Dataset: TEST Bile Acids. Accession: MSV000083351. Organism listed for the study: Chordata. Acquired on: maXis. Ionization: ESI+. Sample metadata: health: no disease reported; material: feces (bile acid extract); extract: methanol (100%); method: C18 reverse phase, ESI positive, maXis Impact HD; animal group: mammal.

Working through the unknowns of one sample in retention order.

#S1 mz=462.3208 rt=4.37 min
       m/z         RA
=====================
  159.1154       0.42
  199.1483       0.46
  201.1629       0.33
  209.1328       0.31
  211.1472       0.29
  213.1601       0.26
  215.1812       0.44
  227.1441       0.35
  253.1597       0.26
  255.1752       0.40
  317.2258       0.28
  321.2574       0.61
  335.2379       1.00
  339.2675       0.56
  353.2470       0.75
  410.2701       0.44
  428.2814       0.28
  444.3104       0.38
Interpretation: Composition C27H44NO5+; not identified further.

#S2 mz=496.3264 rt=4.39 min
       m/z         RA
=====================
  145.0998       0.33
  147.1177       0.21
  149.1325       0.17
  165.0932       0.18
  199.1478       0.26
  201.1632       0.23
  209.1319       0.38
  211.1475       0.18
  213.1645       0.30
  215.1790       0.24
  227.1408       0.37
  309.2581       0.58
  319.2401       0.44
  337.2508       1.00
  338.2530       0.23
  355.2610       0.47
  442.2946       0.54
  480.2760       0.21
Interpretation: [M+H]+ of C27H45NO7; a weak lead is Ser-CA, CC(CCC(=O)NC(CO)C(=O)O)C1CCC2C3C(O)CC4CC(O)CCC4(C)C3CC(O)C12C or something close to it.

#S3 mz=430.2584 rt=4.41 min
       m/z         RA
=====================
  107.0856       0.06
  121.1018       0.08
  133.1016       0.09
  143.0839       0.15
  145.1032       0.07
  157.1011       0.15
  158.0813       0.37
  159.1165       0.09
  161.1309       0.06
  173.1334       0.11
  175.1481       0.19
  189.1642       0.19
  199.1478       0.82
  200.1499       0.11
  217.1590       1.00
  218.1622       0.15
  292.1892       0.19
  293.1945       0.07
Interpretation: Ion formula probably C25H36NO5+. (p = 0.88).
Assigned peaks: 107.0856 C8H11+; 121.1018 C9H13+; 133.1016 C10H13+; 157.1011 C12H13+; 158.0813 C7H12NO3+; 159.1165 C12H15+; 175.1481 C13H19+; 189.1642 C14H21+; 199.1478 C15H19+; 217.1590 C15H21O+; 292.1892 C17H26NO3+

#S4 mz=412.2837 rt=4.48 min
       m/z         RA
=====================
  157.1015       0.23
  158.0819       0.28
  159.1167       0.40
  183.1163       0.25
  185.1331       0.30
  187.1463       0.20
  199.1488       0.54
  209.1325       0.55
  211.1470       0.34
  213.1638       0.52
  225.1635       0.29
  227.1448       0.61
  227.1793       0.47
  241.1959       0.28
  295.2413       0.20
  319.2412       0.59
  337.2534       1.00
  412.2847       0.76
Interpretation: Composition C26H38NO3+; not identified further. May be an in-source fragment. (p = 0.99).
Assigned peaks: 157.1015 C12H13+; 159.1167 C12H15+; 183.1163 C14H15+; 185.1331 C14H17+; 209.1325 C16H17+; 211.1470 C16H19+; 213.1638 C16H21+; 225.1635 C17H21+; 227.1793 C17H23+; 295.2413 C22H31+; 319.2412 C24H31+; 412.2847 C26H38NO3+ (precursor)

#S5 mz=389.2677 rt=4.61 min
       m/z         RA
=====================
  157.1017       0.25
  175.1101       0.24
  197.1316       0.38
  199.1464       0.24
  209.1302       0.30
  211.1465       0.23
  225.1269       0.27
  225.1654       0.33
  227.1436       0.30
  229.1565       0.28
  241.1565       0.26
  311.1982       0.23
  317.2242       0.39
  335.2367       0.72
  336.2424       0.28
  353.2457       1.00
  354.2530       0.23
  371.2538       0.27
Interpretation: Precursor loses 2 H2O to 353.2457, 3 H2O to 335.2367.

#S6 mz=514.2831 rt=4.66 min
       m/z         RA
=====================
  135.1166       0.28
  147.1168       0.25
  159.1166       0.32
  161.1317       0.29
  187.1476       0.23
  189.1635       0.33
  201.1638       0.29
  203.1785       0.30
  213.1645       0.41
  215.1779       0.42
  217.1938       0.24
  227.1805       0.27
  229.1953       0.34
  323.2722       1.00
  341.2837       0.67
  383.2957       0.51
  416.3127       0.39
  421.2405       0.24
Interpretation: Small ions: 161.1317 C12H17+, 159.1166 C12H15+, 147.1168 C11H15+, 135.1166 C10H15+.

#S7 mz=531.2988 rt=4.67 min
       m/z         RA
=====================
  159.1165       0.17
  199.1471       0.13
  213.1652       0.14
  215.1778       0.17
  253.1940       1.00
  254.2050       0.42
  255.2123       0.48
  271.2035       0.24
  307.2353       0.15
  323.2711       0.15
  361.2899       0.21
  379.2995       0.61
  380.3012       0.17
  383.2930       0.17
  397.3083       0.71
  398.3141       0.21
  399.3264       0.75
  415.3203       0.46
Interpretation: Composition C27H47O8S+; not identified further.

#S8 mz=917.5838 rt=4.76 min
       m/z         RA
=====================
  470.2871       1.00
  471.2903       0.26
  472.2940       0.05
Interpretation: Ion formula probably C52H82N2NaO10+. (p = 0.72).
Assigned peaks: 470.2871 C26H41NNaO5+

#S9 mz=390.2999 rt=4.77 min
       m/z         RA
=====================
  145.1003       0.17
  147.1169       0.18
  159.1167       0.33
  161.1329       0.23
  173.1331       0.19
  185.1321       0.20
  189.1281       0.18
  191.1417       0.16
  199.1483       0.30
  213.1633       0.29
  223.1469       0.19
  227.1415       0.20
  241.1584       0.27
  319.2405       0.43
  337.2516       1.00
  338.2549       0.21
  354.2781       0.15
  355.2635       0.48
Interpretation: [M+H]+ of C24H39NO3; best candidate, uncertain: CC(CCC(N)=O)C1CCC2C3C(=O)CC4CC(O)CCC4(C)C3CCC12C. (p = 0.55).
Assigned peaks: 145.1003 C11H13+; 147.1169 C11H15+; 159.1167 C12H15+; 161.1329 C12H17+; 173.1331 C13H17+; 185.1321 C14H17+; 191.1417 C13H19O+; 199.1483 C15H19+; 213.1633 C16H21+; 319.2405 C24H31+; 337.2516 C24H33O+; 354.2781 C24H36NO+; 355.2635 C24H35O2+
Chance of each structure for C24H39NO3 [M+H]+: CC(CCC(N)=O)C1CCC2C3C(=O)CC4CC(O)CCC4(C)C3CCC12C, p=55%; none of these, p=45%

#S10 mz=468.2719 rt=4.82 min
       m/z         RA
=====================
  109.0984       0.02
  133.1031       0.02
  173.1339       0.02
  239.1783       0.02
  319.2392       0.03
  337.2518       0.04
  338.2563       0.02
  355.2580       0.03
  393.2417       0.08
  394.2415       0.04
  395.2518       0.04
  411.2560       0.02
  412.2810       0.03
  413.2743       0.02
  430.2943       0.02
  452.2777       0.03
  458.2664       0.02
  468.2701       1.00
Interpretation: Composition C26H39NNaO5+; not identified further. This ion alone may not settle the call.

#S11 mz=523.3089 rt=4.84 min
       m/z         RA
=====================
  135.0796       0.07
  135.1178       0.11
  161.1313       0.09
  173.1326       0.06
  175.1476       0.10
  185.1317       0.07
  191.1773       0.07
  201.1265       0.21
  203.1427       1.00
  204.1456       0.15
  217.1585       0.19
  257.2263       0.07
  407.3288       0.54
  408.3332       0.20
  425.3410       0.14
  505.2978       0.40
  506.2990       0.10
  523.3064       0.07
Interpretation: Ion formula probably C29H47O6S+. (p = 0.62).
Assigned peaks: 135.0796 C9H11O+; 161.1313 C12H17+; 173.1326 C13H17+; 175.1476 C13H19+; 185.1317 C14H17+; 201.1265 C14H17O+; 203.1427 C14H19O+; 217.1585 C15H21O+; 257.2263 C19H29+; 425.3410 C29H45O2+; 505.2978 C29H45O5S+; 523.3064 C29H47O6S+ (precursor)

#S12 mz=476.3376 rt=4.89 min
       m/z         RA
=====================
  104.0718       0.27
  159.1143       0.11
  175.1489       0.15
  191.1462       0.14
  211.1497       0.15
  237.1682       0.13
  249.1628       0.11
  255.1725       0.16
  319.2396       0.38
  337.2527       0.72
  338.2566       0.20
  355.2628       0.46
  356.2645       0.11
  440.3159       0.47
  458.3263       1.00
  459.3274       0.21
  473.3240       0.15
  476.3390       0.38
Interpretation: Precursor loses H2O to 458.3263, 2 H2O to 440.3159.

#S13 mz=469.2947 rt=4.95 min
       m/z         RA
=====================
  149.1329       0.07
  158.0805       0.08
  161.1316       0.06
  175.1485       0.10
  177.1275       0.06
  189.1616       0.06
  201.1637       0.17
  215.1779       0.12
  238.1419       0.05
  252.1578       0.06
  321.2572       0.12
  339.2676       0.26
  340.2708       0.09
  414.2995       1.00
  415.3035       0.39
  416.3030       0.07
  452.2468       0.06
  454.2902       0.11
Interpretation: Small ions: 161.1316 C12H17+, 158.0805 C7H12NO3+.

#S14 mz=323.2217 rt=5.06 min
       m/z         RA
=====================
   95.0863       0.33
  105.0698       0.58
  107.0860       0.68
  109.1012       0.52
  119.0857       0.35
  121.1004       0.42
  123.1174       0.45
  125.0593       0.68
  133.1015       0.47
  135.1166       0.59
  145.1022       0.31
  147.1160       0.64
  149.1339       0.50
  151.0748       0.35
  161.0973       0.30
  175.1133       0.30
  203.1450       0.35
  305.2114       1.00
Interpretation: C19H31O4+; most likely C19H30O4 as [M+H]+. No structure assigned. (p = 0.82).
Assigned peaks: 95.0863 C7H11+; 105.0698 C8H9+; 107.0860 C8H11+; 109.1012 C8H13+; 119.0857 C9H11+; 121.1004 C9H13+; 123.1174 C9H15+; 125.0593 C7H9O2+; 133.1015 C10H13+; 135.1166 C10H15+; 147.1160 C11H15+; 151.0748 C9H11O2+; 305.2114 C19H29O3+
Chance of each structure for C19H30O4 [M+H]+: CC1OC(=O)C(=CCCCCCCCCCC=CC2CO2)C1O (in silico), p=10%; CC(CCC1(C)C2=CCCC(C)(C(=O)O)C2CCC1C)C(=O)O, p=4%; none of these, p=86%

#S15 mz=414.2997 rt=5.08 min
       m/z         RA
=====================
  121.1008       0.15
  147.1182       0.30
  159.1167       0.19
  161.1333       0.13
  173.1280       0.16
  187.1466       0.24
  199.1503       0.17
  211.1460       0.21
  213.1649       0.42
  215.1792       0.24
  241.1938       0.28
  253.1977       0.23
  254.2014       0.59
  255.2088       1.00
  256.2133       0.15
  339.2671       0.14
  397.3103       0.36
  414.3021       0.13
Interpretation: Composition C26H40NO3+; not identified further. May be an in-source fragment.

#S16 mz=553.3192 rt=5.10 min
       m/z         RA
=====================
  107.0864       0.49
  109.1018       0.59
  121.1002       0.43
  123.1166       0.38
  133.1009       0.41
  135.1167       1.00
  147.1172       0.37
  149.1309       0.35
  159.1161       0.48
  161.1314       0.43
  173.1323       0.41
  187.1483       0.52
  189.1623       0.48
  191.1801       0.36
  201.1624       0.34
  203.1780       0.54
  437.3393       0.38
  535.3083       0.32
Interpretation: Ion formula probably C30H49O7S+. (p = 0.55).
Assigned peaks: 109.1018 C8H13+; 121.1002 C9H13+; 123.1166 C9H15+; 133.1009 C10H13+; 135.1167 C10H15+; 147.1172 C11H15+; 159.1161 C12H15+; 161.1314 C12H17+; 173.1323 C13H17+; 187.1483 C14H19+; 201.1624 C15H21+; 535.3083 C30H47O6S+

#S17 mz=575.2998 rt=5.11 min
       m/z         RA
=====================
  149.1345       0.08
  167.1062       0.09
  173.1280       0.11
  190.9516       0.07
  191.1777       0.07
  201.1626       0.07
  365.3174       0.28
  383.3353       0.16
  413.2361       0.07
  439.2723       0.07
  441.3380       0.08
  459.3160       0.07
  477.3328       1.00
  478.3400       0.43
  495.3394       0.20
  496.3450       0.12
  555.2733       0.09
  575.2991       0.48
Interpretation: Ion formula probably C30H48NaO7S+. (p = 0.54).
Assigned peaks: 167.1062 C10H15O2+; 201.1626 C15H21+; 413.2361 C22H37O5S+; 439.2723 C21H43O7S+; 477.3328 C30H46NaO3+; 478.3400 C30H47NaO3+•; 575.2991 C30H48NaO7S+ (precursor)

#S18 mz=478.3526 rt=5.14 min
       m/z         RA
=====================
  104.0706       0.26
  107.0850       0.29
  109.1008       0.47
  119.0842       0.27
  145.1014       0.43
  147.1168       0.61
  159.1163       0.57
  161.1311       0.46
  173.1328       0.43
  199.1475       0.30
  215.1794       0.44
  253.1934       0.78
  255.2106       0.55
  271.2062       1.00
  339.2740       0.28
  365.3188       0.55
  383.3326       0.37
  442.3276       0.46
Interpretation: C28H48NO5+; most likely C28H47NO5 as [M+H]+. No structure assigned.

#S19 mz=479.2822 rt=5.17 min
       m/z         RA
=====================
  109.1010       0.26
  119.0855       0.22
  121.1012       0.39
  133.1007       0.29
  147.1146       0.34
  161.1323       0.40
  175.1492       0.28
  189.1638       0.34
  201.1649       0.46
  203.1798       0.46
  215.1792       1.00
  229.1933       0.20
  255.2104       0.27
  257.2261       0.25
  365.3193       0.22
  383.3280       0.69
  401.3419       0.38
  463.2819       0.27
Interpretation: Small ions: 161.1323 C12H17+, 133.1007 C10H13+, 121.1012 C9H13+, 119.0855 C9H11+, 109.1010 C8H13+.

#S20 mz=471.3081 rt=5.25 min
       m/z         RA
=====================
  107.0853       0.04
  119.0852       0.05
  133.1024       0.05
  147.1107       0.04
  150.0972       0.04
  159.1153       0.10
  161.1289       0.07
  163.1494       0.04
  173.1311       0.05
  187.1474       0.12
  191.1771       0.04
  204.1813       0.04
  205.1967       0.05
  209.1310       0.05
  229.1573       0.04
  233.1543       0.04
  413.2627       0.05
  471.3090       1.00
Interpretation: Ion formula probably C27H44NaO5+.

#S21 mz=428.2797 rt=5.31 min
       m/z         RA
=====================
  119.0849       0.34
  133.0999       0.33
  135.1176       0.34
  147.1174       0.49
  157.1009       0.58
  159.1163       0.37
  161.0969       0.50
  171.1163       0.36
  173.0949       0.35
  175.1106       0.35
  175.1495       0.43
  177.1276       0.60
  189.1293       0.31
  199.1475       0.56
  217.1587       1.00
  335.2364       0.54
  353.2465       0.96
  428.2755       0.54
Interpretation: Precursor loses C2H5NO2 to 353.2465. Small ions: 171.1163 C13H15+, 159.1163 C12H15+, 157.1009 C12H13+, 119.0849 C9H11+.

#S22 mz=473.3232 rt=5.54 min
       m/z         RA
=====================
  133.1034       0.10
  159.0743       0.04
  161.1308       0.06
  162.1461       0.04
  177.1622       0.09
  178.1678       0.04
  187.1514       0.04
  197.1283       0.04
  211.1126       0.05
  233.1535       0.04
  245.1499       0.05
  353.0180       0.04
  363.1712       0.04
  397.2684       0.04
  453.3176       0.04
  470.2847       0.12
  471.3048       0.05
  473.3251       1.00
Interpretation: Composition C27H46NaO5+; not identified further. This ion alone may not settle the call.

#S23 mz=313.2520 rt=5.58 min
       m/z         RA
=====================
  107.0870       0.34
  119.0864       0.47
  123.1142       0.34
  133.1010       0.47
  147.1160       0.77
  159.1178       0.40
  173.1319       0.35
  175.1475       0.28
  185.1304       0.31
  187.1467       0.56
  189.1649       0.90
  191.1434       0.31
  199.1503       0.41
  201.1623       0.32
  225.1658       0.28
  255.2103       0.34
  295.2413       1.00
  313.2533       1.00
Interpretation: Ion formula probably C22H33O+.

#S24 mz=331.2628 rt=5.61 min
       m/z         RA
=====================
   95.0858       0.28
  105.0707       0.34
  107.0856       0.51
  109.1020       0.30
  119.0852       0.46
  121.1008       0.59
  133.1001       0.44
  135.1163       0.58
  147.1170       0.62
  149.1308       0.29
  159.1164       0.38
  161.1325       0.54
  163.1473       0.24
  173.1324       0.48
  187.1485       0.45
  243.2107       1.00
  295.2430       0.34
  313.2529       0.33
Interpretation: C22H35O2+; most likely C22H34O2 as [M+H]+. No structure assigned. (p = 0.74).
Assigned peaks: 95.0858 C7H11+; 107.0856 C8H11+; 109.1020 C8H13+; 119.0852 C9H11+; 121.1008 C9H13+; 133.1001 C10H13+; 135.1163 C10H15+; 147.1170 C11H15+; 159.1164 C12H15+; 161.1325 C12H17+; 163.1473 C12H19+; 173.1324 C13H17+; 187.1485 C14H19+; 243.2107 C18H27+; 313.2529 C22H33O+

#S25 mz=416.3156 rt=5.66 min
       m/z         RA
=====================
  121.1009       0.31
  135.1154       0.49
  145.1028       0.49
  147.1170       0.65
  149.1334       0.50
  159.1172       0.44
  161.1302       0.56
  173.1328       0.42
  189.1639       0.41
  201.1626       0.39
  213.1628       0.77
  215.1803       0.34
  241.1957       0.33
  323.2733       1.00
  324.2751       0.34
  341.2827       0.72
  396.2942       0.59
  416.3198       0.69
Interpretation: Tentative formulas, best first: C26H42NO3+, score 0.65. Under C26H42NO3+: peaks explained: 341.2827 C24H37O+, 323.2733 C24H35+, 213.1628 C16H21+, 201.1626 C15H21+, 189.1639 C14H21+, 173.1328 C13H17+, 159.1172 C12H15+, 147.1170 C11H15+, 121.1009 C9H13+. Precursor loses C2H5NO2 to 341.2827.
